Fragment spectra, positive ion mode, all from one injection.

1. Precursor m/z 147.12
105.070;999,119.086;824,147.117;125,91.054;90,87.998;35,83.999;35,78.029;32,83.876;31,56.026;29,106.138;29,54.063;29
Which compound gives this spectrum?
Unknown. Retention 13.5 min.

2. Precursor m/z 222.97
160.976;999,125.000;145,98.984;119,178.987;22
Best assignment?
Probably not a sample metabolite as such: calcium adduct ion, CaC8H6NO2Cl+. (p = 0.63). Retention 13.6 min.

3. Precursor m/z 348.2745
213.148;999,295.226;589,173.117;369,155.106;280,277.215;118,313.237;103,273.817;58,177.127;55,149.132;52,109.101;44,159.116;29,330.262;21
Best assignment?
Low-mass fragments fit 173.117 C9H17O3+. Retention 13.6 min.

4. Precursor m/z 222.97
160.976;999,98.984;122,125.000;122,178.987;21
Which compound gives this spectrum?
Probably not a sample metabolite as such: calcium adduct ion, CaC8H6NO2Cl+. (p = 0.63). Retention 13.9 min.

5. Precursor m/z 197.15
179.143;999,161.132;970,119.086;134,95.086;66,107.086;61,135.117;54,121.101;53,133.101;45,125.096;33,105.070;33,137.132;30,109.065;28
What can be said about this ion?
Unknown. Retention 14.0 min.

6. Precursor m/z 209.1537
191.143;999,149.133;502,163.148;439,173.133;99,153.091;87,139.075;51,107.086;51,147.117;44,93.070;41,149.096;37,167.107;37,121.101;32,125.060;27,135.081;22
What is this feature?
Low-mass fragments fit 163.148 C12H19+, 153.091 C9H13O2+, 149.133 C11H17+, 139.075 C8H11O2+, 107.086 C8H11+. Retention 14.1 min.

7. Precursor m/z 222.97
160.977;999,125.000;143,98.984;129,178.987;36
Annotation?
Probably not a sample metabolite as such: calcium adduct ion, CaC8H6NO2Cl+. (p = 0.63). Retention 14.1 min.

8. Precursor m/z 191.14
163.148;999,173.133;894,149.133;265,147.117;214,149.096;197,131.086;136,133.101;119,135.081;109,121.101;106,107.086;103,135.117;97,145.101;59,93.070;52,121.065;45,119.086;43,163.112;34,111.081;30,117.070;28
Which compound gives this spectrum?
Low-mass fragments fit 149.133 C11H17+, 147.117 C11H15+, 145.101 C11H13+, 135.117 C10H15+, 133.101 C10H13+, 131.086 C10H11+, 121.101 C9H13+. Retention 14.2 min.

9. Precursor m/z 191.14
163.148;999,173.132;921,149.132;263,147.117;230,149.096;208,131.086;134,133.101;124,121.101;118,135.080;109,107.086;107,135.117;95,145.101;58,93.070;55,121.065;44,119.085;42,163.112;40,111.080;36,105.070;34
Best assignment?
Low-mass fragments fit 149.132 C11H17+, 147.117 C11H15+, 145.101 C11H13+, 135.117 C10H15+, 133.101 C10H13+, 131.086 C10H11+, 121.101 C9H13+. Retention 14.3 min.

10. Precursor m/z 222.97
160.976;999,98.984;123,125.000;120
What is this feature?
Probably not a sample metabolite as such: calcium adduct ion, CaC8H6NO2Cl+. (p = 0.63). Retention 14.3 min.

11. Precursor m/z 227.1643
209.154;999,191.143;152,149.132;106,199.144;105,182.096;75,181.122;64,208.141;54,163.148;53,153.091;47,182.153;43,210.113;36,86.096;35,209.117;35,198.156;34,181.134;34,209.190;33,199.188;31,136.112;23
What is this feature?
Low-mass fragments fit 163.148 C12H19+, 149.132 C11H17+. Retention 14.4 min.

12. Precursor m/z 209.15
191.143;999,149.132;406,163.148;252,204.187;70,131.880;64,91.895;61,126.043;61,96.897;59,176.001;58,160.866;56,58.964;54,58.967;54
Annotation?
Unknown. Retention 14.4 min.

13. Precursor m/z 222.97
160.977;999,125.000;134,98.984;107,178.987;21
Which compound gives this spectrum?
Probably not a sample metabolite as such: calcium adduct ion, CaC8H6NO2Cl+. (p = 0.63). Retention 14.5 min.

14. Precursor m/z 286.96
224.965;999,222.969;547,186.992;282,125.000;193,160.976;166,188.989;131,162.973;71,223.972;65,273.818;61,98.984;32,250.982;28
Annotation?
Reads as inorganic or metal-containing ion. (p = 0.80). Retention 14.5 min.

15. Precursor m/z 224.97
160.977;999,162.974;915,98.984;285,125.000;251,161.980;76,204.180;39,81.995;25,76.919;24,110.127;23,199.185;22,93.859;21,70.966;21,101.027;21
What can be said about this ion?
Reads as inorganic or metal-containing ion. (p = 0.80). Retention 14.5 min.

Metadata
Species named by the depositors: Bacteria
Instrument: LTQ Orbitrap
This injection: strain: isolate KP044; method: LTQ Orbitrap positive mode; material: fermentation extract (cells and resin, ethyl acetate); medium: ISP-2 broth with sea salt
Dataset: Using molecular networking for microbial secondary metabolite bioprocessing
Tags: Actinomycetes, Bacillus
